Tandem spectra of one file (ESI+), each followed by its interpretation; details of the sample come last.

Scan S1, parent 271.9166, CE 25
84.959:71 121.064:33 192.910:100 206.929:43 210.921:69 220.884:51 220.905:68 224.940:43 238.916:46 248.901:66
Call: Likely inorganic or metal-containing ion. (p = 0.80).

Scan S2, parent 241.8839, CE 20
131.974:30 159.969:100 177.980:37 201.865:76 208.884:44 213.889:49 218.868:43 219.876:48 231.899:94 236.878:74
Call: Likely inorganic or metal-containing ion. (p = 0.80).

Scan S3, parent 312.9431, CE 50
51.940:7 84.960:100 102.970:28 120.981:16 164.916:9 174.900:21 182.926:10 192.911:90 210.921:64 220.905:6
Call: Likely inorganic or metal-containing ion. (p = 0.80).

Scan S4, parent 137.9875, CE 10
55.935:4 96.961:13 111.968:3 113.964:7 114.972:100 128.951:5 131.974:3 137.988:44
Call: Likely inorganic or metal-containing ion. (p = 0.80).

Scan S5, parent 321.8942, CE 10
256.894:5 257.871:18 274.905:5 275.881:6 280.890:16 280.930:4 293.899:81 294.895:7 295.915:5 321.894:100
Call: Likely inorganic or metal-containing ion. (p = 0.80).

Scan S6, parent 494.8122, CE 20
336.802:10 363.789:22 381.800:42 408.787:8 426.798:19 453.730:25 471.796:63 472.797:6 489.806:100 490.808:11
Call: Likely inorganic or metal-containing ion. (p = 0.80).

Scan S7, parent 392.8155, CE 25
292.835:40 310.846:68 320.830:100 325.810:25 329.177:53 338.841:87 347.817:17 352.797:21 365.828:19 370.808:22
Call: Likely inorganic or metal-containing ion. (p = 0.80).

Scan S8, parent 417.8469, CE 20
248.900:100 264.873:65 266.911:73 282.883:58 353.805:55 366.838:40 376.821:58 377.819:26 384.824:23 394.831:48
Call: Likely inorganic or metal-containing ion. (p = 0.80).

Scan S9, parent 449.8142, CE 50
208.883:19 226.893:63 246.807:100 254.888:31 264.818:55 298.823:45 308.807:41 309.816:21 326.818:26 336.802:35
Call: Likely inorganic or metal-containing ion. (p = 0.65).

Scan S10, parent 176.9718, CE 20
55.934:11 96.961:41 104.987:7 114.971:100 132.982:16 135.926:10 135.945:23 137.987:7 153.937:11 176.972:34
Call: Likely inorganic or metal-containing ion. (p = 0.80).

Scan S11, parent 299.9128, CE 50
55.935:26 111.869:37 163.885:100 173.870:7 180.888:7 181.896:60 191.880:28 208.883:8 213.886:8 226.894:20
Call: Likely inorganic or metal-containing ion. (p = 0.80).

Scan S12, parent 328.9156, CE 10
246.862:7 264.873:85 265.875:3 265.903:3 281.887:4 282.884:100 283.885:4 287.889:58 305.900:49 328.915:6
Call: Likely inorganic or metal-containing ion. (p = 0.80).

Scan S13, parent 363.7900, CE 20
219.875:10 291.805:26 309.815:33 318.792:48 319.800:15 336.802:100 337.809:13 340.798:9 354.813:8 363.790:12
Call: Likely inorganic or metal-containing ion. (p = 0.80).

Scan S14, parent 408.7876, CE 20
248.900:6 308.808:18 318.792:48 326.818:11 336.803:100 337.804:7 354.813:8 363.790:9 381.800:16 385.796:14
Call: Likely inorganic or metal-containing ion. (p = 0.80).

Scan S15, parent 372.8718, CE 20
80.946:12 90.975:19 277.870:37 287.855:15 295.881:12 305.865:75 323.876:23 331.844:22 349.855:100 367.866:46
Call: Likely inorganic or metal-containing ion. (p = 0.65).

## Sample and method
Source given for the study: Homo sapiens
Dataset: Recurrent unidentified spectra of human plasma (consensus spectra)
